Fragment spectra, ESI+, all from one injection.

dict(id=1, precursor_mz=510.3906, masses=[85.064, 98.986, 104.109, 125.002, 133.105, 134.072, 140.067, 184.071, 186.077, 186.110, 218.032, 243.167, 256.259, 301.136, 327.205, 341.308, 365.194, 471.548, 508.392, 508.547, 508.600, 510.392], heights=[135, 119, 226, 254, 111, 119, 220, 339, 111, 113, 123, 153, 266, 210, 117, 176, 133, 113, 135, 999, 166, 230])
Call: Ion formula probably C26H57NO6P+. Much of the strong signal is not assigned to this ion. It comes off at 7.7 min.

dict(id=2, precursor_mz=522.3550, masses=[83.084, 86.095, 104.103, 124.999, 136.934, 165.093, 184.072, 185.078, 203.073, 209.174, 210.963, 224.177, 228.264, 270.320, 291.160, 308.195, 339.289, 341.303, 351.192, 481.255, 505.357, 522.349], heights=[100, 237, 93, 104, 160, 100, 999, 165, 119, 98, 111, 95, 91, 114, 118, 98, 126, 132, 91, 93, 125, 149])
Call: Fragment formulas: 351.192 C16H32O6P+, 341.303 C21H41O3+, 339.289 C21H39O3+, 124.999 C2H6O4P+. Ion formula probably C26H53NO7P+. Class: Glycerophospholipids. It comes off at 6.8 min.

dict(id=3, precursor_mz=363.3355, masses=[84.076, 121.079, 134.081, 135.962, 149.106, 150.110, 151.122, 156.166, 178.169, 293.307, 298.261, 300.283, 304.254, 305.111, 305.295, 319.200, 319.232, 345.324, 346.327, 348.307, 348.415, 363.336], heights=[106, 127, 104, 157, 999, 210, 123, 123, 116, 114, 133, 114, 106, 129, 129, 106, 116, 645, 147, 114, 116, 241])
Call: Mass differences fit H2O to 345.324. Formula candidates: C23H43N2O+ 0.83. Top candidate: [M+H]+ of C23H42N2O. Assuming C23H43N2O+: fragments: 345.324 C23H41N2+, 305.295 C20H37N2+, 151.122 C9H15N2+, 149.106 C9H13N2+. It comes off at 7.6 min.

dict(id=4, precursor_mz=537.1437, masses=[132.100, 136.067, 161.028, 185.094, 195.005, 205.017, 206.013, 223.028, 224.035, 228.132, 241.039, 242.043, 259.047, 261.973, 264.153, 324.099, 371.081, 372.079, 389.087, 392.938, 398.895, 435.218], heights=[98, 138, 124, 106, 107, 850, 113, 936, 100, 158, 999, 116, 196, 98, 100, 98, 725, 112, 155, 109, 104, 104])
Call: Unknown. It comes off at 3.3 min.

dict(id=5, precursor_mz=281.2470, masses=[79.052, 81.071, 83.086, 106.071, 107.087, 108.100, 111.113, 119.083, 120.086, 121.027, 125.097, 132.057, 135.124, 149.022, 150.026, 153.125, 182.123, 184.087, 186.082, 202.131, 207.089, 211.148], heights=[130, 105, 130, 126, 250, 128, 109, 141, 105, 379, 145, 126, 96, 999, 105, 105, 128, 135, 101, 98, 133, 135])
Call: Ion formula probably C18H33O2+. Much of the strong signal is not assigned to this ion. It comes off at 7.7 min.

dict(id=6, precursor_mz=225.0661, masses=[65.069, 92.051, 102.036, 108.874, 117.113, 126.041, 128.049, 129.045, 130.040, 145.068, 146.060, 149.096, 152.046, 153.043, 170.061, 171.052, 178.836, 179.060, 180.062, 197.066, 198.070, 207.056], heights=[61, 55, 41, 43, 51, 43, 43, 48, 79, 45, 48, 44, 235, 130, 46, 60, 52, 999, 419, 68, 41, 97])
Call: Mass differences fit CH2O2 to 179.060. Fragments: 207.056 C13H7N2O+, 179.060 C12H7N2+, 129.045 C8H5N2+. [M+H]+ of C13H8N2O2; probably phenazine-1-carboxylic acid, O=C(O)c1cccc2nc3ccccc3nc12 or a near isomer. It comes off at 4.8 min.
Possible structures for C13H8N2O2 [M+H]+ (probability): phenazine-1-carboxylic acid, O=C(O)c1cccc2nc3ccccc3nc12 (45%) | none of these (55%)

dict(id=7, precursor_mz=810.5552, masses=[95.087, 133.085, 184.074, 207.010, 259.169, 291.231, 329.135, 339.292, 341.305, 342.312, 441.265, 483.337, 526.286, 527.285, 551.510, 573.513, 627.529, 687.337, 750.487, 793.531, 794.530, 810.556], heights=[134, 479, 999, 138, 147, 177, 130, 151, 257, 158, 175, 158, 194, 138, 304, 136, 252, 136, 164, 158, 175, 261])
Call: Mass differences fit NH3 to 793.531. It comes off at 7.3 min.

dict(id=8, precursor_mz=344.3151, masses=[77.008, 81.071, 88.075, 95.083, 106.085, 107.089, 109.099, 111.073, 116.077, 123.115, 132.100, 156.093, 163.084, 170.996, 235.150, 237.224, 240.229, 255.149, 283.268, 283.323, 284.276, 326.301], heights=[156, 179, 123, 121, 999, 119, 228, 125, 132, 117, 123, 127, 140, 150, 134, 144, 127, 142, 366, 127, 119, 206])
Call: Assigned ions: 88.075 C4H10NO+, 81.071 C6H9+. Ion formula C20H42NO3+; adduct and structure open. Much of the strong signal is not assigned to this ion. It comes off at 7.8 min.

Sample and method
Source given for the study: Pseudomonas aeruginosa group
Mass spectrometer: maXis
Material: sputum culture in artificial CF medium
Setting: pH 8
Health: cystic fibrosis
Study: WinCF pH Experiments
